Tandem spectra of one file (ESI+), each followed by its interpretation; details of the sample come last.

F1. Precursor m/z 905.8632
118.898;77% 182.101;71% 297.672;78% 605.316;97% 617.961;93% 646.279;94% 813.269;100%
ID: The ion is C57H113N2O5+. Another ion of the same compound would help confirm this. Some main peaks are unassigned, so the spectrum may be mixed.

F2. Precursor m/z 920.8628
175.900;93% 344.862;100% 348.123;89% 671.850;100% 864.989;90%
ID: Best ion formula, uncertain: C58H114NO6+. Some main peaks are unassigned, so the spectrum may be mixed.

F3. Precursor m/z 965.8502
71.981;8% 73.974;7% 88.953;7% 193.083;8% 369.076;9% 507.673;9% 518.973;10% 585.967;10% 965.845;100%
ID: The ion is C61H114NaO6+. Another ion of the same compound would help confirm this.

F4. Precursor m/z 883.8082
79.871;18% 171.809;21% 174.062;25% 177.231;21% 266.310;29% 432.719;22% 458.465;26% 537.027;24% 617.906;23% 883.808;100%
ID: The ion is C56H108NaO5+. Another ion of the same compound would help confirm this. Some main peaks are unassigned, so the spectrum may be mixed.

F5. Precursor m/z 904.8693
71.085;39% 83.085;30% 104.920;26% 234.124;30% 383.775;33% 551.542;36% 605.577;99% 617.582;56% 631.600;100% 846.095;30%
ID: Assigned ions: 631.600 C42H79O3+, 617.582 C41H77O3+. Best ion formula, uncertain: C58H114NO5+.

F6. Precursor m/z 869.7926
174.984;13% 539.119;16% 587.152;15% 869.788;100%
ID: The ion is C55H106NaO5+. Another ion of the same compound would help confirm this.

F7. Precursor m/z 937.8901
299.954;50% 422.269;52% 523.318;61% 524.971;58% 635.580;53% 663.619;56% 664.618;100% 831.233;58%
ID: Best ion formula, uncertain: C58H117N2O6+. Another ion of the same compound would help confirm this.

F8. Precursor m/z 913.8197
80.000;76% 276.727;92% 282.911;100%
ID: The ion is C57H110NaO6+. Another ion of the same compound would help confirm this.

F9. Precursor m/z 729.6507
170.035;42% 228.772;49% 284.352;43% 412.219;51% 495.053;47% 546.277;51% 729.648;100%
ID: The ion is C49H86NaO2+. Another ion of the same compound would help confirm this. Some main peaks are unassigned, so the spectrum may be mixed.

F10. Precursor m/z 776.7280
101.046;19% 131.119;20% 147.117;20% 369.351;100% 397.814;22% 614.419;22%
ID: Peaks explained: 369.351 C27H45+, 147.117 C11H15+. Likely the lipid CE 26:3 (C53H90O2, [M+NH4]+).

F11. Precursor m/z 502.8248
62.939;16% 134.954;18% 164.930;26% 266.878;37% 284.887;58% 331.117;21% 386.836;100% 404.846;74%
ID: Reads as inorganic or metal-containing ion.

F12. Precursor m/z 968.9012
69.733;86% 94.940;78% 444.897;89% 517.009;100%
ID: Best ion formula, uncertain: C63H118NO5+. Another ion of the same compound would help confirm this. Some main peaks are unassigned, so the spectrum may be mixed.

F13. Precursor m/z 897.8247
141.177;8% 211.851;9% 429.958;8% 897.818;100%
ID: The ion is C57H110NaO5+. Another ion of the same compound would help confirm this.

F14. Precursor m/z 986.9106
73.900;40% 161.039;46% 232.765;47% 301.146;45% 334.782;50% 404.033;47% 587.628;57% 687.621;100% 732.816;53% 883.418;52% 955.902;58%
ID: Best ion formula, uncertain: C63H120NO6+.

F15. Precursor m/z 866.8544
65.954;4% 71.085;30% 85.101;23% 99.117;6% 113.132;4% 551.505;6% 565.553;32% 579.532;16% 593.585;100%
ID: Fragment formulas: 593.585 C39H77O3+, 565.553 C37H73O3+, 99.117 C7H15+, 85.101 C6H13+, 71.085 C5H11+. Best ion formula, uncertain: C55H112NO5+.

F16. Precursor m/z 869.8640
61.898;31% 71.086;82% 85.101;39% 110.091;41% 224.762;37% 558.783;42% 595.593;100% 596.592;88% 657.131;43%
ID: Fragment formulas: 85.101 C6H13+, 71.086 C5H11+. Best ion formula, uncertain: C54H113N2O5+.

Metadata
Organism: Homo sapiens
Mass spectrometer: Thermo Q Exactive Orbitrap
Strain: CWR22res
Material: prostate cancer cells
Genotype: THEM6 overexpression
Extract: butanol-methanol 1:1
Sample: chromatography: Reversed phase; Acquity CSH C18 (100 x 2.1mm, 1.7um); condition: CWR22res_T6_OE
Dataset: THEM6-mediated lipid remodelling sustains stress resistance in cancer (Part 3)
